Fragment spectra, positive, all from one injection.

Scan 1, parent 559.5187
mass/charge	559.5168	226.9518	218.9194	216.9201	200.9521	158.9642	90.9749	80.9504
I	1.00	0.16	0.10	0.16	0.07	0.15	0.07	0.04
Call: Likely inorganic or metal-containing ion. RT 651 s.

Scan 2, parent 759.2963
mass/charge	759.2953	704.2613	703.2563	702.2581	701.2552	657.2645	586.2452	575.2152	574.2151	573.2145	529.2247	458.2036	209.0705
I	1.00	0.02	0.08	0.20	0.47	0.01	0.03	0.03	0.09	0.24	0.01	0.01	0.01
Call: Tentative composition C37H48N6NaO6S2+. Class: Carboxylic acids and derivatives. RT 318 s.

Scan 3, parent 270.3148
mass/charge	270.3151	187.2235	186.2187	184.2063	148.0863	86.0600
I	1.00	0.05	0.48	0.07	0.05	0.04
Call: Ion formula C18H40N+; adduct and structure open. This scan alone may not settle the call. RT 653 s.

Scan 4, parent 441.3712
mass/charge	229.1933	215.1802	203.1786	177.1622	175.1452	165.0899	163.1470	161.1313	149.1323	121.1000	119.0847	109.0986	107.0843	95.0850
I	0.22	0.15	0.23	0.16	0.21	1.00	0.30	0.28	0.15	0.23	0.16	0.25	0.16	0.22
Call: Tentatively Soyaspongenol C, CC1(C)C=CC2(C)CCC3(C)C(=CCC4C5(C)CCC(O)C(C)(CO)C5CCC43C)C2C1 (C30H48O2, [M+H]+). Class: Prenol lipids. RT 436 s.
Chance of each structure for C30H48O2 [M+H]+: Soyaspongenol C, CC1(C)C=CC2(C)CCC3(C)C(=CCC4C5(C)CCC(O)C(C)(CO)C5CCC43C)C2C1: 0.59 | allobetulone, CC1(C)CCC23CCC4(C)C(CCC5C6(C)CCC(=O)C(C)(C)C6CCC54C)C2C1OC3: 0.08 | Karounidiol, CC1(CO)CCC2(C)CCC3(C)C4=CCC5C(C)(CCC(O)C5(C)C)C4=CCC3(C)C2C1: 0.06 | Mupinensisone, CC1(CO)CCC2(C)CCC3(C)C(=CCC4C5(C)CCC(=O)C(C)(C)C5CCC43C)C2C1: 0.04 | none of these: 0.23
Annotated peaks: 229.1933: C17H25+ | 203.1786: C15H23+ | 177.1622: C13H21+ | 165.0899: C10H13O2+ | 163.1470: C12H19+ | 161.1313: C12H17+ | 149.1323: C11H17+ | 121.1000: C9H13+ | 119.0847: C9H11+ | 107.0843: C8H11+ | 95.0850: C7H11+

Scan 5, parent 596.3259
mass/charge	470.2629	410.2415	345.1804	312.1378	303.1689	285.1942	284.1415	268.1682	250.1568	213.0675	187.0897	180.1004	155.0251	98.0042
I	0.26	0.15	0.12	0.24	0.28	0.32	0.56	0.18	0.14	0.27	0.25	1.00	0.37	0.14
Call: Tentatively CC(C)C(NC(=O)N(C)Cc1csc(C(C)(C)O)n1)C(=O)NC(Cc1ccccc1)CC(O)C(N)Cc1ccccc1 (C32H45N5O4S, [M+H]+). RT 318 s.
Chance of each structure for C32H45N5O4S [M+H]+: CC(C)C(NC(=O)N(C)Cc1csc(C(C)(C)O)n1)C(=O)NC(Cc1ccccc1)CC(O)C(N)Cc1ccccc1: 0.67 | none of these: 0.33
Annotated peaks: 303.1689: C17H23N2O3+ | 285.1942: C18H25N2O+ | 180.1004: C10H14NO2+ | 98.0042: C4H4NS+

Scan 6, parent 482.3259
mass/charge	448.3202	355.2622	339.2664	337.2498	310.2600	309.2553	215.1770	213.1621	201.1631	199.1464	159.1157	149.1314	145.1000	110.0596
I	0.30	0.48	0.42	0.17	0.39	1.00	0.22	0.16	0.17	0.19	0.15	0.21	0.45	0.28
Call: Ion C30H44NO4+, likely [M+H]+ of C30H43NO4; structure open. RT 376 s.
Chance of each structure for C30H43NO4 [M+H]+: CC(CCC(=O)Nc1ccccc1O)C1CCC2C3CCC4CC(O)CCC4(C)C3CC(=O)C12C (in silico): 0.07 | CC(CCC(=O)Nc1ccc(O)cc1)C1CCC2C3CCC4CC(O)CCC4(C)C3CC(=O)C12C (in silico): 0.06 | none of these: 0.87
Annotated peaks: 355.2622: C24H35O2+ | 339.2664: C24H35O+ | 337.2498: C24H33O+ | 309.2553: C23H33+ | 215.1770: C16H23+ | 213.1621: C16H21+ | 201.1631: C15H21+ | 199.1464: C15H19+ | 159.1157: C12H15+ | 149.1314: C11H17+ | 145.1000: C11H13+ | 110.0596: C6H8NO+

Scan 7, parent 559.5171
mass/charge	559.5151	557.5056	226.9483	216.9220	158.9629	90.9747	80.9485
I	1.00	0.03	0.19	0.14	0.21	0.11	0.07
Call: Likely inorganic or metal-containing ion. RT 669 s.

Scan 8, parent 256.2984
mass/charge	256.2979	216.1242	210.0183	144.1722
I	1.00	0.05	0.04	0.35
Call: Ion formula C17H38N+; adduct and structure open. This scan alone may not settle the call. RT 333 s.

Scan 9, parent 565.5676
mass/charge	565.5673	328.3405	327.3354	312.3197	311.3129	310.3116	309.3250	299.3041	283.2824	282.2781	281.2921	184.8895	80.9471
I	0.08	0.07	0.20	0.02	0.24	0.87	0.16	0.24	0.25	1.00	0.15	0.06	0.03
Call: Tentative composition C36H73N2O2+. The call may need more than this one scan. RT 568 s.
Chance of each structure for C36H72N2O2 [M+H]+: N-[2-(hexadecanoylamino)ethyl]octadecanamide, CCCCCCCCCCCCCCCCCC(=O)NCCNC(=O)CCCCCCCCCCCCCCC: 0.08 | CCCCCCCCCCCCCCCC(=O)NCCN(CC)C(=O)CCCCCCCCCCCCCCC (in silico): 0.04 | none of these: 0.88
Annotated peaks: 565.5673: C36H73N2O2+ precursor | 327.3354: C20H43N2O+ | 309.3250: C20H41N2+ | 299.3041: C18H39N2O+ | 282.2781: C18H36NO+ | 281.2921: C18H37N2+

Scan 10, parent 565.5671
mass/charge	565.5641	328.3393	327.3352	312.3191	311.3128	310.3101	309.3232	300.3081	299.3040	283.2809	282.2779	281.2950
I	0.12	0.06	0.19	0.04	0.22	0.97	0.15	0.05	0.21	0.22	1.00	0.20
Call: Tentative composition C36H73N2O2+. The call may need more than this one scan. RT 569 s.

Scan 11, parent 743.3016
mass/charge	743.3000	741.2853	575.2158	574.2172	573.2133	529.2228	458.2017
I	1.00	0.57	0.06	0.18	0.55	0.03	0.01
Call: Likely Ritonavir, CC(C)c1nc(CN(C)C(=O)NC(C(=O)NC(Cc2ccccc2)CC(O)C(Cc2ccccc2)NC(=O)OCc2cncs2)C(C)C)cs1 (C37H48N6O5S2, [M+Na]+). Class: Carboxylic acids and derivatives. RT 363 s.
Chance of each structure for C37H48N6O5S2 [M+Na]+: Ritonavir, CC(C)c1nc(CN(C)C(=O)NC(C(=O)NC(Cc2ccccc2)CC(O)C(Cc2ccccc2)NC(=O)OCc2cncs2)C(C)C)cs1: 0.76 | CC(C)c1nc(CN(C)C(=O)NC(C(=O)NC(Cc2ccccc2)C(O)CC(Cc2ccccc2)NC(=O)OCc2cncs2)C(C)C)cs1: 0.09 | none of these: 0.15

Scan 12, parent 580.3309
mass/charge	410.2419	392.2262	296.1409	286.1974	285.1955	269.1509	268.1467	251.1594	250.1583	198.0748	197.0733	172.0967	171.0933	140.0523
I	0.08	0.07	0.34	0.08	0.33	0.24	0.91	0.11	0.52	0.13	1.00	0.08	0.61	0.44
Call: Tentatively CC(C)c1nc(CN(C)C(=O)NC(C(=O)NC(Cc2ccccc2)CC(O)C(N)Cc2ccccc2)C(C)C)cs1 or a related isomer (C32H45N5O3S, [M+H]+). Class: Carboxylic acids and derivatives. RT 305 s.
Chance of each structure for C32H45N5O3S [M+H]+: CC(C)c1nc(CN(C)C(=O)NC(C(=O)NC(Cc2ccccc2)CC(O)C(N)Cc2ccccc2)C(C)C)cs1: 0.48 | none of these: 0.52
Annotated peaks: 250.1583: C18H20N+ | 197.0733: C9H13N2OS+ | 171.0933: C8H15N2S+ | 140.0523: C7H10NS+

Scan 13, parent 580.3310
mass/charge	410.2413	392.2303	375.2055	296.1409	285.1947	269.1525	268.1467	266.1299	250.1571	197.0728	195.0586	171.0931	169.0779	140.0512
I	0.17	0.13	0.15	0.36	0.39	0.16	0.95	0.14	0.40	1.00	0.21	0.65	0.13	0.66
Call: Tentatively CC(C)c1nc(CN(C)C(=O)NC(C(=O)NC(Cc2ccccc2)CC(O)C(N)Cc2ccccc2)C(C)C)cs1 or a related isomer (C32H45N5O3S, [M+H]+). Class: Carboxylic acids and derivatives. RT 363 s.
Chance of each structure for C32H45N5O3S [M+H]+: CC(C)c1nc(CN(C)C(=O)NC(C(=O)NC(Cc2ccccc2)CC(O)C(N)Cc2ccccc2)C(C)C)cs1: 0.46 | none of these: 0.54
Annotated peaks: 392.2303: C24H30N3O2+ | 285.1947: C18H25N2O+ | 268.1467: C13H22N3OS+ | 266.1299: C13H20N3OS+ | 197.0728: C9H13N2OS+ | 171.0931: C8H15N2S+ | 169.0779: C8H13N2S+ | 140.0512: C7H10NS+

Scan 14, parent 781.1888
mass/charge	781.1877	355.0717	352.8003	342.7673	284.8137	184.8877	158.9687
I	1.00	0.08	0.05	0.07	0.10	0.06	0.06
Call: Likely siloxane background ion. This scan alone may not settle the call. RT 585 s.

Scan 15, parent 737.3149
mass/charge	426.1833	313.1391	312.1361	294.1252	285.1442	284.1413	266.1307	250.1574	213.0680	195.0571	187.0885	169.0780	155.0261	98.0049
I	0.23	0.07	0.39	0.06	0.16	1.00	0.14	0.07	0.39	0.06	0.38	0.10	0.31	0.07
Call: Tentatively Hydroxy Ritonavir, CC(C)C(NC(=O)N(C)Cc1csc(C(C)(C)O)n1)C(=O)NC(Cc1ccccc1)CC(O)C(Cc1ccccc1)NC(=O)OCc1cncs1 (C37H48N6O6S2, [M+H]+). Class: Carboxylic acids and derivatives. RT 318 s.
Chance of each structure for C37H48N6O6S2 [M+H]+: Hydroxy Ritonavir, CC(C)C(NC(=O)N(C)Cc1csc(C(C)(C)O)n1)C(=O)NC(Cc1ccccc1)CC(O)C(Cc1ccccc1)NC(=O)OCc1cncs1: 0.67 | none of these: 0.33
Annotated peaks: 195.0571: C9H11N2OS+ | 187.0885: C8H15N2OS+ | 169.0780: C8H13N2S+ | 155.0261: C6H7N2OS+ | 98.0049: C4H4NS+

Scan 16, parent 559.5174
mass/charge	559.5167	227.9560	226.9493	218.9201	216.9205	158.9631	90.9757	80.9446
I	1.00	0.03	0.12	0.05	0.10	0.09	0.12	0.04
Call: Likely inorganic or metal-containing ion. RT 671 s.

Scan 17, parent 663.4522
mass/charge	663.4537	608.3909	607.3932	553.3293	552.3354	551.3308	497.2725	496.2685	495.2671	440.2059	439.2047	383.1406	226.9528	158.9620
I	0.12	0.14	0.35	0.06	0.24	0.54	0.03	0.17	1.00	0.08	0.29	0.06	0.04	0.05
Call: Ion formula C42H64O4P+; adduct and structure open. This scan alone may not settle the call. RT 654 s.

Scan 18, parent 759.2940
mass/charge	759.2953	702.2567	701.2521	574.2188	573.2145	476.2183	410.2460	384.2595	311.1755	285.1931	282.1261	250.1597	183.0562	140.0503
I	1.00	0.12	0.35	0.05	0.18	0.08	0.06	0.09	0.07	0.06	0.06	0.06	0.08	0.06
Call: Tentative composition C37H48N6NaO6S2+. Class: Carboxylic acids and derivatives. RT 315 s.
Annotated peaks: 759.2953: C37H48N6NaO6S2+ precursor | 250.1597: C15H24NS+ | 183.0562: C8H11N2OS+ | 140.0503: C5H11NNaS+

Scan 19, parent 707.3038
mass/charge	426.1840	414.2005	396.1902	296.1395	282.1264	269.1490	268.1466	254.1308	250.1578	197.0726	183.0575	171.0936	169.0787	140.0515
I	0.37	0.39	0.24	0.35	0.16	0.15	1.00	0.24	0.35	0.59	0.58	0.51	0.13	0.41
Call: Ion C36H47N6O5S2+, likely [M+H]+ of C36H46N6O5S2; structure open. Class: Carboxylic acids and derivatives. RT 339 s.
Chance of each structure for C36H46N6O5S2 [M+H]+: CC(C)c1nc(CNC(=O)NC(C(=O)NC(Cc2ccccc2)CC(O)C(Cc2ccccc2)NC(=O)OCc2cncs2)C(C)C)cs1: 0.26 | CC(C)c1nc(CN(C)C(=O)NC(C(=O)NC(Cc2ccccc2)CC(O)C(Cc2ccccc2)NC(=O)Oc2cncs2)C(C)C)cs1 (in silico): 0.04 | CC(C)c1nc(CNC(=O)NC(C(=O)NC(Cc2ccccc2)C(O)CC(Cc2ccccc2)NC(=O)OCc2cncs2)C(C)C)cs1 (in silico): 0.03 | none of these: 0.67
Annotated peaks: 254.1308: C12H20N3OS+ | 197.0726: C9H13N2OS+ | 183.0575: C8H11N2OS+ | 171.0936: C8H15N2S+ | 169.0787: C8H13N2S+ | 140.0515: C7H10NS+

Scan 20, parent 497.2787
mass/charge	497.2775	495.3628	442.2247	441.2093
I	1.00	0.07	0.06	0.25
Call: Ion formula C28H43NaO4P+; adduct and structure open. Another ion of the same compound would help confirm this. RT 471 s.

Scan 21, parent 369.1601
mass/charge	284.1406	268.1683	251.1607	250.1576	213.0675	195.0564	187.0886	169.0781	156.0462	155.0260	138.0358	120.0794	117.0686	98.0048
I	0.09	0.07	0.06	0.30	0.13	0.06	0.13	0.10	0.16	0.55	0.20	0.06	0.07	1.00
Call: Fragments with one fitting formula: 120.0794 C8H10N+, 117.0686 C9H9+. No confident formula. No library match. RT 317 s.

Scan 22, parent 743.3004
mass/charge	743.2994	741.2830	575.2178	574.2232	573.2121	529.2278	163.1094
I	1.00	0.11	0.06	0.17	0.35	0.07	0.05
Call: Likely Ritonavir, CC(C)c1nc(CN(C)C(=O)NC(C(=O)NC(Cc2ccccc2)CC(O)C(Cc2ccccc2)NC(=O)OCc2cncs2)C(C)C)cs1 (C37H48N6O5S2, [M+Na]+). RT 365 s.
Chance of each structure for C37H48N6O5S2 [M+Na]+: Ritonavir, CC(C)c1nc(CN(C)C(=O)NC(C(=O)NC(Cc2ccccc2)CC(O)C(Cc2ccccc2)NC(=O)OCc2cncs2)C(C)C)cs1: 0.70 | CC(C)c1nc(CN(C)C(=O)NC(C(=O)NC(Cc2ccccc2)C(O)CC(Cc2ccccc2)NC(=O)OCc2cncs2)C(C)C)cs1: 0.09 | none of these: 0.21

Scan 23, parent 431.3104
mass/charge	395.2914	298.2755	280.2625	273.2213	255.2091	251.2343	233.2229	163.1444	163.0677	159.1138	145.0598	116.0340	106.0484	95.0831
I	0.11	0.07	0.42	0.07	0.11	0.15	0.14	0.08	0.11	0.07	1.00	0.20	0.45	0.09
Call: Tentatively N-3-hydroxy-13-methyl-hexadecanoyl glycyl-serine, CC(C)CCCCCCCCCCCC(O)CC(=O)NCC(=O)NC(CO)C(=O)O or a related isomer (C22H42N2O6, [M+H]+). Class: Carboxylic acids and derivatives. RT 386 s.
Chance of each structure for C22H42N2O6 [M+H]+: N-3-hydroxy-13-methyl-hexadecanoyl glycyl-serine, CC(C)CCCCCCCCCCCC(O)CC(=O)NCC(=O)NC(CO)C(=O)O: 0.62 | CCCCCCCCCCCCCCC(O)CC(=O)NCC(=O)NC(CO)C(=O)O (in silico): 0.04 | none of these: 0.34
Annotated peaks: 280.2625: C18H34NO+ | 255.2091: C19H27+ | 251.2343: C17H31O+ | 233.2229: C17H29+ | 145.0598: C5H9N2O3+ | 116.0340: C4H6NO3+ | 106.0484: C3H8NO3+

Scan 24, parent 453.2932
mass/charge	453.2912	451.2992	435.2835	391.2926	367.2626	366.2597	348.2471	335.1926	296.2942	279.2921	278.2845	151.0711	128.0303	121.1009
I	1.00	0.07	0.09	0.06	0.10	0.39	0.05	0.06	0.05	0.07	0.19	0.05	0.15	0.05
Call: Ion C22H42N2NaO6+, likely [M+Na]+ of C22H42N2O6; structure open. This scan alone may not settle the call. RT 386 s.
Chance of each structure for C22H42N2O6 [M+Na]+: N-3-hydroxy-13-methyl-hexadecanoyl glycyl-serine, CC(C)CCCCCCCCCCCC(O)CC(=O)NCC(=O)NC(CO)C(=O)O: 0.30 | CCCCCCCCCCCCCCC(O)CC(=O)NCC(=O)NC(CO)C(=O)O (in silico): 0.04 | none of these: 0.66
Annotated peaks: 453.2912: C22H42N2NaO6+ precursor | 348.2471: C19H35NNaO3+ | 335.1926: C16H28N2NaO4+ | 296.2942: C19H38NO+ | 151.0711: C7H12NaO2+ | 128.0303: C3H7NNaO3+ | 121.1009: C9H13+

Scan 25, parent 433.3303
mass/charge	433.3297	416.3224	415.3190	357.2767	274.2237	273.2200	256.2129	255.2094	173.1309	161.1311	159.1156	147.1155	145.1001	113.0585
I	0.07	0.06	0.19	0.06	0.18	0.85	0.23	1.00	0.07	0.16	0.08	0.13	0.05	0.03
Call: Tentatively Barbourgenin, CC1C2C(CC3C4CCC5CC(O)CCC5(C)C4CCC32C)OC12CCC(CO)CO2 or a related isomer (C27H44O4, [M+H]+). RT 415 s.
Annotated peaks: 433.3297: C27H45O4+ precursor | 415.3190: C27H43O3+ (loss of H2O) | 357.2767: C24H37O2+ (loss of C3H8O2) | 273.2200: C19H29O+ | 255.2094: C19H27+ | 173.1309: C13H17+ | 161.1311: C12H17+ | 159.1156: C12H15+ | 147.1155: C11H15+ | 145.1001: C11H13+

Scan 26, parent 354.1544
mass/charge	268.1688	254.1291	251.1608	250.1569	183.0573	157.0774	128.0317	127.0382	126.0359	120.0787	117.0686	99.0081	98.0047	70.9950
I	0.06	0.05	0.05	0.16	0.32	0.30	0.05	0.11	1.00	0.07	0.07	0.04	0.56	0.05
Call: Tentative composition C17H24NO7+. The call may need more than this one scan. Much of the strong signal is not assigned to this ion. RT 347 s.

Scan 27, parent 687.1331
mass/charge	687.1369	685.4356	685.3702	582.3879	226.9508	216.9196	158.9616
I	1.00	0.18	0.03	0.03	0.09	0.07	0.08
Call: Likely inorganic or metal-containing ion. RT 636 s.

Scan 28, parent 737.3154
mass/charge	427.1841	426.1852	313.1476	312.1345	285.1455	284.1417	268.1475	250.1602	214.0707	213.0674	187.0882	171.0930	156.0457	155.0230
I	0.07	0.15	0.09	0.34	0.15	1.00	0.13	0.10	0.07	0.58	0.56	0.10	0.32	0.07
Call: Tentatively Hydroxy Ritonavir, CC(C)C(NC(=O)N(C)Cc1csc(C(C)(C)O)n1)C(=O)NC(Cc1ccccc1)CC(O)C(Cc1ccccc1)NC(=O)OCc1cncs1 (C37H48N6O6S2, [M+H]+). RT 314 s.
Chance of each structure for C37H48N6O6S2 [M+H]+: Hydroxy Ritonavir, CC(C)C(NC(=O)N(C)Cc1csc(C(C)(C)O)n1)C(=O)NC(Cc1ccccc1)CC(O)C(Cc1ccccc1)NC(=O)OCc1cncs1: 0.64 | none of these: 0.36
Annotated peaks: 250.1602: C15H24NS+ | 187.0882: C8H15N2OS+ | 171.0930: C8H15N2S+ | 156.0457: C7H10NOS+

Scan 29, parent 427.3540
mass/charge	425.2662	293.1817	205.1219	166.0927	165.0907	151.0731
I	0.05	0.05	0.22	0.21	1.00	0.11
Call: Ion C29H47O2+, likely [M+H]+ of C29H46O2; structure open. Class: Prenol lipids. RT 429 s.
Chance of each structure for C29H46O2 [M+H]+: CC(C)=CCCC(C)=CCCC(C)CCCC1(C)CCc2c(C)c(O)c(C)c(C)c2O1: 0.44 | CC(C)=CCCC(C)=CCCC(C)=CCCC(C)CCc1c(C)c(O)c(C)c(C)c1O: 0.08 | none of these: 0.48
Annotated peaks: 205.1219: C13H17O2+ | 165.0907: C10H13O2+ | 151.0731: C9H11O2+

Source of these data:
Source: Homo sapiens
Instrument: maXis
Preparation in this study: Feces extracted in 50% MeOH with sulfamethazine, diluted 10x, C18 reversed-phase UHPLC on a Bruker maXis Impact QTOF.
Run details: treatment: no buffer; clinical group: HIV infection with opioid and methamphetamine addiction; material: feces; method: C18 RP-UHPLC, Bruker maXis Impact; extract: 50% methanol
Data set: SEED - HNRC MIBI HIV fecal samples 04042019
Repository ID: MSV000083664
